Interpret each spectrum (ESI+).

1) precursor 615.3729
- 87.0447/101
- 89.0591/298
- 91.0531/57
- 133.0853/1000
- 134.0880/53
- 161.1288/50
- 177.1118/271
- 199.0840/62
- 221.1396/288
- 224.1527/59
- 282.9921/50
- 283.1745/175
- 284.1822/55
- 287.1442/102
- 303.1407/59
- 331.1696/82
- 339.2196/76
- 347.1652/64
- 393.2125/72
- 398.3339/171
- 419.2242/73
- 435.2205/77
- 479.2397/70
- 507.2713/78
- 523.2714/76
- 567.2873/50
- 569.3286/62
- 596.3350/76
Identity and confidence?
Best ion formula, uncertain: C32H55O11+. Retention 2.9 min.
Peaks:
- 87.0447 = C4H7O2+
- 89.0591 = C4H9O2+
- 91.0531 = C7H7+
- 133.0853 = C6H13O3+
- 177.1118 = C8H17O4+
- 221.1396 = C10H21O5+
- 283.1745 = C12H27O7+
- 287.1442 = C21H19O+
- 331.1696 = C23H23O2+
- 339.2196 = C19H31O5+
- 393.2125 = C18H33O9+
- 419.2242 = C20H35O9+
- 435.2205 = C20H35O10+
- 569.3286 = C30H49O10+ (C2H6O lost)

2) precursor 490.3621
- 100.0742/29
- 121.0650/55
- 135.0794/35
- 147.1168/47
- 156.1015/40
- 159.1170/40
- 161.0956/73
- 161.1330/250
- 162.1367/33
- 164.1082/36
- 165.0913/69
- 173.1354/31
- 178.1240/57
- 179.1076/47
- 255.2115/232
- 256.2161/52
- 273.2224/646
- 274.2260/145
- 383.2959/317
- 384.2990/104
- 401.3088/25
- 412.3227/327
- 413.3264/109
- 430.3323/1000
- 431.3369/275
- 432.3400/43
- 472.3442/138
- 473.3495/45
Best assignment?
Best ion formula, uncertain: C30H49O5+. What was isolated is the M+1 isotope of that ion. Retention 3.7 min.

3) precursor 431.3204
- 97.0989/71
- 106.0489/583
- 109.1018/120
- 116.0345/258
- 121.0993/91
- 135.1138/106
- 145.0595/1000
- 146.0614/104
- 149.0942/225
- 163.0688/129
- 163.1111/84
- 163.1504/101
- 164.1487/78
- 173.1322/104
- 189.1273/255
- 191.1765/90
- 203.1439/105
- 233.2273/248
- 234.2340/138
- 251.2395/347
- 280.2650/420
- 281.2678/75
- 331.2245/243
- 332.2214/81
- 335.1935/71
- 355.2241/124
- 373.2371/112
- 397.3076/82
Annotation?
Best ion formula, uncertain: C27H43O4+. A better scan would help confirm this. Much of the strong signal is not assigned to this ion. Retention 7.2 min.

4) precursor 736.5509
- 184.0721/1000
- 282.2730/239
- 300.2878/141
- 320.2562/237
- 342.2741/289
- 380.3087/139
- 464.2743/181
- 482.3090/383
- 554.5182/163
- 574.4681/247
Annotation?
Tentatively the lipid PS O-33:0 (C39H78NO9P, [M+H]+). Retention 14.1 min.
Peaks:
- 184.0721 = C5H15NO4P+
- 300.2878 = C18H38NO2+
- 320.2562 = C20H34NO2+
- 464.2743 = C22H43NO7P+

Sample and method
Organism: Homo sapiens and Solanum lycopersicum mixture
Acquired on: maXis
Preparation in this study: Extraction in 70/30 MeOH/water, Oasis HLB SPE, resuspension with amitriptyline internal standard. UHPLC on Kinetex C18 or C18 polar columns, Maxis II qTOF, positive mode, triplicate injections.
Run details: extract: 70/30 methanol/water, SPE Oasis HLB; material: mixture of human serum (NIST SRM 1950), human fecal extracts and tomato seedling extract; serum percent: 20
Title: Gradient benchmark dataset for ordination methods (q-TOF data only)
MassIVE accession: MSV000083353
